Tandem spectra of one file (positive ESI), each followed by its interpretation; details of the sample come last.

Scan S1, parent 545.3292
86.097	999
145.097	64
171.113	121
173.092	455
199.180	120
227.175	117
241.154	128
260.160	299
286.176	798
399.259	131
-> Tentative composition C24H45N6O8+. Confidence 0.51. It comes off at 230 s.
Annotated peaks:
86.097 = C5H12N+
145.097 = C6H13N2O2+
171.113 = C8H15N2O2+
173.092 = C7H13N2O3+
199.180 = C11H23N2O+
227.175 = C12H23N2O2+
241.154 = C12H21N2O3+
260.160 = C11H22N3O4+
286.176 = C13H24N3O4+
399.259 = C19H35N4O5+ (C5H10N2O3 lost)

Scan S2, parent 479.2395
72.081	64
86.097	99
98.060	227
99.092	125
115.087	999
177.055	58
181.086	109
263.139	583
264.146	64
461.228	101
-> C24H35N2O8+; most likely C24H34N2O8 as [M+H]+. No structure assigned. Confidence 0.81. It comes off at 230 s.
Annotated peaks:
72.081 = C4H10N+
86.097 = C5H12N+
98.060 = C5H8NO+
99.092 = C5H11N2+
115.087 = C5H11N2O+
177.055 = C10H9O3+
181.086 = C10H13O3+
263.139 = C14H19N2O3+
461.228 = C24H33N2O7+ (H2O lost)

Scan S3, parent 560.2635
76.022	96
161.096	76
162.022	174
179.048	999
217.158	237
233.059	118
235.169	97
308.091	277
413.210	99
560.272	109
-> C25H42N3O9S+; most likely C25H41N3O9S as [M+H]+. No structure assigned. Likely class: Carboxylic acids and derivatives. Confidence 0.83. It comes off at 234 s.
Annotated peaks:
76.022 = C2H6NS+
161.096 = C11H13O+
162.022 = C5H8NO3S+
217.158 = C15H21O+
235.169 = C15H23O2+
308.091 = C10H18N3O6S+
413.210 = C20H33N2O5S+ (C5H9NO4 lost)

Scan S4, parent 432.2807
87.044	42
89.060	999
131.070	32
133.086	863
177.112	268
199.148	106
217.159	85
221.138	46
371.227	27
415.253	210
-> Likely Nonaethylene glycol, OCCOCCOCCOCCOCCOCCOCCOCCOCCO (C18H38O10, [M+NH4]+). Likely class: Organooxygen compounds. Confidence 0.88. It comes off at 234 s.
Candidates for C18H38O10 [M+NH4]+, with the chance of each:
88% Nonaethylene glycol, OCCOCCOCCOCCOCCOCCOCCOCCOCCO
12% something else
Annotated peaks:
87.044 = C4H7O2+
89.060 = C4H9O2+ (piece *CCOCCO)
133.086 = C6H13O3+ (piece *CCOCCOCCO)
177.112 = C8H17O4+ (piece *CCOCCOCCOCCO)
199.148 = C15H19+
217.159 = C15H21O+
221.138 = C10H21O5+ (piece *CCOCCOCCOCCOCCO)
415.253 = C18H39O10+ (NH3 lost)

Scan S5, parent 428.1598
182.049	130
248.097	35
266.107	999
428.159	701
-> C17H26N5O6S+; most likely C17H25N5O6S as [M+H]+. No structure assigned. Confidence 0.79. It comes off at 234 s.
Candidates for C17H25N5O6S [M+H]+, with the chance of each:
11% CSc1nc(NCC=C(C)COC2OC(CO)C(O)C(O)C2O)c2[nH]cnc2n1 (in silico)
89% something else
Annotated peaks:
182.049 = C6H8N5S+
266.107 = C11H16N5OS+ (C6H10O5 lost)
428.159 = precursor

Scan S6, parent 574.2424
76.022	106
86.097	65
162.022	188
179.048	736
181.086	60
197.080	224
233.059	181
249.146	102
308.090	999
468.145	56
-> C25H40N3O10S+; most likely C25H39N3O10S as [M+H]+. No structure assigned. Likely class: Carboxylic acids and derivatives. Confidence 0.88. It comes off at 235 s.
Annotated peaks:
76.022 = C2H6NS+
86.097 = C5H12N+
162.022 = C5H8NO3S+
181.086 = C10H13O3+
197.080 = C10H13O4+
308.090 = C10H18N3O6S+

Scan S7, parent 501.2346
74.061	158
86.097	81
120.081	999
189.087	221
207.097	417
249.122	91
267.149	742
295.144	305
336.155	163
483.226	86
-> C25H33N4O7+; most likely C25H32N4O7 as [M+H]+. No structure assigned. Likely class: Polypeptides. Confidence 0.83. It comes off at 236 s.
Candidates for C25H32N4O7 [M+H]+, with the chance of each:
11% CC(O)C(NC(=O)C(Cc1ccccc1)NC(=O)C(N)Cc1ccccc1)C(=O)NC(CO)C(=O)O (in silico)
5% CC(O)C(NC(=O)C(CO)NC(=O)C(Cc1ccccc1)NC(=O)C(N)Cc1ccccc1)C(=O)O (in silico)
84% something else
Annotated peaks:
74.061 = C3H8NO+
86.097 = C5H12N+
120.081 = C8H10N+
189.087 = C7H13N2O4+
207.097 = C7H15N2O5+
249.122 = C13H17N2O3+
267.149 = C17H19N2O+
295.144 = C18H19N2O2+
336.155 = C16H22N3O5+ (C9H11NO2 lost)

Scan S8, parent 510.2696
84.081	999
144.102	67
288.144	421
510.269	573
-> By mass alone: 144.102 C7H14NO2+, 84.081 C5H10N+. Often a marker: 84.081 (lysine or pipecolate immonium); isomers are possible. Tentative formulas, best first: C26H40NO9+ 0.75. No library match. It comes off at 237 s.

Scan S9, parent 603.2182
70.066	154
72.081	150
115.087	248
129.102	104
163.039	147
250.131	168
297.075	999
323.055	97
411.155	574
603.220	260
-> Tentative composition C29H35N2O12+. Confidence 0.70. It comes off at 238 s.
Annotated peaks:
70.066 = C4H8N+
72.081 = C4H10N+
115.087 = C5H11N2O+
129.102 = C6H13N2O+
163.039 = C9H7O3+
250.131 = C13H18N2O3+•
297.075 = C17H13O5+
323.055 = C18H11O6+
411.155 = C22H23N2O6+ (C7H12O6 lost)
603.220 = precursor

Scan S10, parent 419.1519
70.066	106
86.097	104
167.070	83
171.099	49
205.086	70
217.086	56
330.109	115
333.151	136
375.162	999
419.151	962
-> Losses from the precursor: CO2 to 375.162, C3H2O3 to 333.151. By mass alone: 167.070 C9H11O3+, 86.097 C5H12N+. Formula: undetermined. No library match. It comes off at 240 s.

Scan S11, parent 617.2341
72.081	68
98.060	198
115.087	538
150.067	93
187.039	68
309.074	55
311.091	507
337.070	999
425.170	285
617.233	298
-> Tentative formulas, best first: C30H37N2O12+ 0.52; C31H33N6O8+ 0.29. The first would be C30H36N2O12 as [M+H]+. If C30H37N2O12+: fragments: 425.170 C23H25N2O6+, 337.070 C19H13O6+, 311.091 C18H15O5+, 187.039 C11H7O3+, 115.087 C5H11N2O+, 98.060 C5H8NO+, 72.081 C4H10N+. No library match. It comes off at 241 s.

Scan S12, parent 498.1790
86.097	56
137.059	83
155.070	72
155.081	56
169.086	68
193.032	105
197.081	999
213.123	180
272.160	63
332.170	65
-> Tentative composition C23H32NO9S+. This ion alone may not settle the call. Confidence 0.53. It comes off at 245 s.
Annotated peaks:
86.097 = C5H12N+
137.059 = C8H9O2+
155.070 = C8H11O3+
169.086 = C9H13O3+
193.032 = C10H9O2S+
197.081 = C10H13O4+
332.170 = C15H26NO7+ (C8H6O2S lost)

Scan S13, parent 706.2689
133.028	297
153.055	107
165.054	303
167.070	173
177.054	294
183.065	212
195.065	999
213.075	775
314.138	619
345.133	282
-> Tentative composition C34H44NO15+. Confidence 0.81. It comes off at 246 s.
Annotated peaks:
133.028 = C8H5O2+
153.055 = C8H9O3+
165.054 = C9H9O3+
167.070 = C9H11O3+
177.054 = C10H9O3+
183.065 = C9H11O4+
195.065 = C10H11O4+
213.075 = C10H13O5+
314.138 = C18H20NO4+
345.133 = C19H21O6+

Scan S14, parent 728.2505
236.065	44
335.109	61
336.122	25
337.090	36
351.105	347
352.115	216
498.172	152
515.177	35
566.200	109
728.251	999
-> Tentative composition C34H43NNaO15+. This ion alone may not settle the call. Confidence 0.79. It comes off at 246 s.
Annotated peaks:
236.065 = C10H13NaO5+•
335.109 = C15H20NaO7+
336.122 = C20H18NO4+
337.090 = C14H18NaO8+
351.105 = C15H20NaO8+
352.115 = C18H19NNaO5+
498.172 = C24H29NNaO9+
515.177 = C23H31O13+
566.200 = C28H33NNaO10+ (C6H10O5 lost)
728.251 = precursor

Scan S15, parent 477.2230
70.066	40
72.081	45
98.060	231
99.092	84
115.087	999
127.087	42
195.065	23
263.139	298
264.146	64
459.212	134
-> C24H33N2O8+; most likely C24H32N2O8 as [M+H]+. No structure assigned. Confidence 0.89. It comes off at 248 s.
Annotated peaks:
70.066 = C4H8N+
72.081 = C4H10N+
98.060 = C5H8NO+
99.092 = C5H11N2+
115.087 = C5H11N2O+
127.087 = C6H11N2O+
263.139 = C14H19N2O3+
459.212 = C24H31N2O7+ (H2O lost)

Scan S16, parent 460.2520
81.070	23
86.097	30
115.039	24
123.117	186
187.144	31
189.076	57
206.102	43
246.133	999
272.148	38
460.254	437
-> Tentative composition C22H38NO9+. A better scan would help confirm this. Confidence 0.70. It comes off at 248 s.
Annotated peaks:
123.117 = C9H15+
189.076 = C8H13O5+
206.102 = C8H16NO5+
246.133 = C11H20NO5+
460.254 = precursor

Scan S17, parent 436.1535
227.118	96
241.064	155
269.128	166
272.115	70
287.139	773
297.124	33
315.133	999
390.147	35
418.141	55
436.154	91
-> Tentative composition C20H26N3O6S+. Confidence 0.66. It comes off at 249 s.
Annotated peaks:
227.118 = C14H15N2O+
269.128 = C16H17N2O2+ (C4H9NO4S lost)
287.139 = C16H19N2O3+ (C4H7NO3S lost)
315.133 = C17H19N2O4+ (C3H7NO2S lost)
436.154 = precursor

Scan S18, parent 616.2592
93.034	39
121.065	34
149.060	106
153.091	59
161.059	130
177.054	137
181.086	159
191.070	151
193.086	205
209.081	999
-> Tentatively COc1cc(C=CCO)cc(OC)c1OC(CO)C(O)c1cc(OC)c(OC2OC(CO)C(O)C(O)C2O)c(OC)c1 or a related isomer (C28H38O14, [M+NH4]+). Likely class: Lignan glycosides. Confidence 0.52. It comes off at 250 s.
Candidates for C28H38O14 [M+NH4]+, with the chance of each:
11% COc1cc(C=CCO)cc(OC)c1OC(CO)C(O)c1cc(OC)c(OC2OC(CO)C(O)C(O)C2O)c(OC)c1
9% COc1cc(C(O)C(COC2OC(CO)C(O)C(O)C2O)Oc2c(OC)cc(C=CCO)cc2OC)cc(OC)c1O
4% COc1cc(C(O)C(CO)Oc2c(OC)cc(C=CCOC3OC(CO)C(O)C(O)C3O)cc2OC)cc(OC)c1O
3% COc1cc(C(O)C(COC2C(O)OC(CO)C(O)C2O)Oc2c(OC)cc(C=CCO)cc2OC)cc(OC)c1O
73% something else
Annotated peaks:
149.060 = C9H9O2+
153.091 = C9H13O2+
161.059 = C10H9O2+
177.054 = C10H9O3+
181.086 = C10H13O3+
191.070 = C11H11O3+
193.086 = C11H13O3+
209.081 = C11H13O4+

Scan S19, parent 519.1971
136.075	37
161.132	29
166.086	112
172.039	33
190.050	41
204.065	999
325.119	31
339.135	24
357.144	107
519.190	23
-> Tentative composition C25H31N2O10+. This ion alone may not settle the call. Confidence 0.51. It comes off at 250 s.
Annotated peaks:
166.086 = C9H12NO2+
190.050 = C10H8NO3+
204.065 = C11H10NO3+
357.144 = C19H21N2O5+ (C6H10O5 lost)

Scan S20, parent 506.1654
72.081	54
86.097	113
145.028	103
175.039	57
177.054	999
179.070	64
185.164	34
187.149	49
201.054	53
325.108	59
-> Tentative composition C24H28NO11+. Confidence 0.64. It comes off at 251 s.
Annotated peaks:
145.028 = C9H5O2+
175.039 = C10H7O3+
177.054 = C10H9O3+
179.070 = C10H11O3+
187.149 = C14H19+
201.054 = C12H9O3+
325.108 = C19H17O5+ (C5H11NO6 lost)

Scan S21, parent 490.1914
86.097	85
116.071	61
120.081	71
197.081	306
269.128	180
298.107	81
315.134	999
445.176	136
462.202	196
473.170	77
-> Tentative composition C21H32NO12+. A better scan would help confirm this. It comes off at 254 s.

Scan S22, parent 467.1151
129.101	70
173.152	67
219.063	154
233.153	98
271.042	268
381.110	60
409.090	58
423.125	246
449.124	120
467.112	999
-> Losses from the precursor: CO2 to 423.125. Formula: undetermined. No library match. It comes off at 255 s.

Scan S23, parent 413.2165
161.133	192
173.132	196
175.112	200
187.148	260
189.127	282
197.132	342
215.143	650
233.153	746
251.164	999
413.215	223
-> Losses from the precursor: C6H10O5 to 251.164, C6H12O6 to 233.153. By mass alone: 173.132 C13H17+, 161.133 C12H17+. Formula: undetermined. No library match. It comes off at 255 s.

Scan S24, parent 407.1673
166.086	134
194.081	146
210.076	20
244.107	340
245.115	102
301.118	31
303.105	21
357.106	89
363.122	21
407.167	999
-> Losses from the precursor: C6H10O5 to 245.115. Formula: undetermined. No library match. It comes off at 257 s.

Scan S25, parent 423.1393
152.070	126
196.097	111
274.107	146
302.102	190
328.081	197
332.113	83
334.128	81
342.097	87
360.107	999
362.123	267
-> Tentative composition C19H23N2O9+. Confidence 0.63. It comes off at 257 s.
Annotated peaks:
152.070 = C8H10NO2+
196.097 = C10H14NO3+
274.107 = C15H16NO4+ (C4H7NO5 lost)
302.102 = C16H16NO5+ (C3H7NO4 lost)
328.081 = C17H14NO6+ (C2H9NO3 lost)
332.113 = C17H18NO6+ (C2H5NO3 lost)
334.128 = C17H20NO6+ (C2H3NO3 lost)
342.097 = C18H16NO6+ (CH7NO3 lost)
360.107 = C18H18NO7+ (CH5NO2 lost)
362.123 = C18H20NO7+ (CH3NO2 lost)

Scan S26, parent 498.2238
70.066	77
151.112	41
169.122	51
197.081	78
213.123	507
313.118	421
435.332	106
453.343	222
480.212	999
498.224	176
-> Tentative composition C26H32N3O7+. Confidence 0.51. It comes off at 258 s.
Annotated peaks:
70.066 = C4H8N+
151.112 = C10H15O+
169.122 = C10H17O2+
197.081 = C10H13O4+
213.123 = C10H17N2O3+
313.118 = C17H17N2O4+ (C9H15NO3 lost)
480.212 = C26H30N3O6+ (H2O lost)
498.224 = precursor

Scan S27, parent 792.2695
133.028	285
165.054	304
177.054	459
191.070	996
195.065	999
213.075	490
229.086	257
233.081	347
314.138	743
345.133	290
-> Tentative composition C37H46NO18+. Confidence 0.81. It comes off at 260 s.
Annotated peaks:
133.028 = C8H5O2+
165.054 = C9H9O3+
177.054 = C10H9O3+
191.070 = C11H11O3+
195.065 = C10H11O4+
213.075 = C10H13O5+
229.086 = C14H13O3+
233.081 = C13H13O4+
314.138 = C18H20NO4+
345.133 = C19H21O6+

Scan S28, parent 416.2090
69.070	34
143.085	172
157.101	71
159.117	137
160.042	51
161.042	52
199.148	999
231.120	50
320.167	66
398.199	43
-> Tentative formulas, best first: C20H34NO6S+ 0.84. If C20H34NO6S+: main product ions: 398.199 C20H32NO5S+, 320.167 C18H26NO2S+, 199.148 C15H19+, 161.042 C10H9S+, 160.042 C6H10NO2S+, 159.117 C12H15+, 157.101 C12H13+, 143.085 C11H11+. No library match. It comes off at 260 s.

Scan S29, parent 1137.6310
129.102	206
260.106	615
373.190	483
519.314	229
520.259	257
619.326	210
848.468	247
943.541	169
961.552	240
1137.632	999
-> Tentatively CCC(C)C(NC(=O)C(CCC(N)=O)NC(=O)C(N)CCSC)C(=O)NC(Cc1ccccc1)C(=O)NC(C(=O)NC(CCCCN)C(=O)NC(C(=O)NC(CC(C)C)C(=O)NC(C(=O)NCC(=O)O)C(C)O)C(C)O)C(C)C or a related isomer (C52H88N12O14S, [M+H]+). Confidence 0.51. It comes off at 260 s.
Annotated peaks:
129.102 = C6H13N2O+
1137.632 = precursor

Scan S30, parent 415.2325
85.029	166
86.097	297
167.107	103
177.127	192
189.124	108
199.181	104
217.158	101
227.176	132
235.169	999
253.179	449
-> Losses from the precursor: C6H10O5 to 253.179, C6H12O6 to 235.169. By mass alone: 167.107 C10H15O2+, 86.097 C5H12N+. Often a marker: 86.097 (leucine or isoleucine immonium); isomers are possible. Formula: undetermined. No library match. It comes off at 262 s.

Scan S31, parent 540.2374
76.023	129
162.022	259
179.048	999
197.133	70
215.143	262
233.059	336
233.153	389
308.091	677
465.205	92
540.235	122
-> C25H38N3O8S+; most likely C25H37N3O8S as [M+H]+. No structure assigned. Likely class: Carboxylic acids and derivatives. Confidence 0.87. It comes off at 262 s.
Annotated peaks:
162.022 = C5H8NO3S+
197.133 = C15H17+
215.143 = C15H19O+
233.153 = C15H21O2+
308.091 = C10H18N3O6S+
465.205 = C23H33N2O6S+ (C2H5NO2 lost)
540.235 = precursor

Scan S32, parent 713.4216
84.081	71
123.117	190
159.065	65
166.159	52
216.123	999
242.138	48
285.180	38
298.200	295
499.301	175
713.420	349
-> Tentative composition C36H61N2O12+. Confidence 0.67. It comes off at 263 s.
Annotated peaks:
84.081 = C5H10N+
123.117 = C9H15+
159.065 = C7H11O4+
166.159 = C11H20N+
216.123 = C10H18NO4+
242.138 = C12H20NO4+
298.200 = C16H28NO4+
499.301 = C25H43N2O8+
713.420 = precursor

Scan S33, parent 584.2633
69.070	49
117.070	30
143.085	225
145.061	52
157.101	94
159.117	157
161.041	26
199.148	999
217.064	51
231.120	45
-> Tentative composition C27H42N3O9S+. Confidence 0.51. It comes off at 263 s.
Annotated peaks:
69.070 = C5H9+
143.085 = C11H11+
145.061 = C5H9N2O3+
157.101 = C12H13+
159.117 = C12H15+
199.148 = C15H19+
231.120 = C15H19S+

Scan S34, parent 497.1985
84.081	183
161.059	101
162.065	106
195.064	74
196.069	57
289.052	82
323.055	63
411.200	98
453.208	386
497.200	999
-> Losses from the precursor: CO2 to 453.208, C3H2O3 to 411.200. By mass alone: 84.081 C5H10N+. Often a marker: 84.081 (lysine or pipecolate immonium); isomers are possible. Formula: undetermined. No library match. It comes off at 265 s.

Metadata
Study organism: Viridiplantae
MS platform: Orbitrap Fusion
Setting: botanical garden, adult live plants
Data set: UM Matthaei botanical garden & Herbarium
Keywords: Plant peptides
Accession: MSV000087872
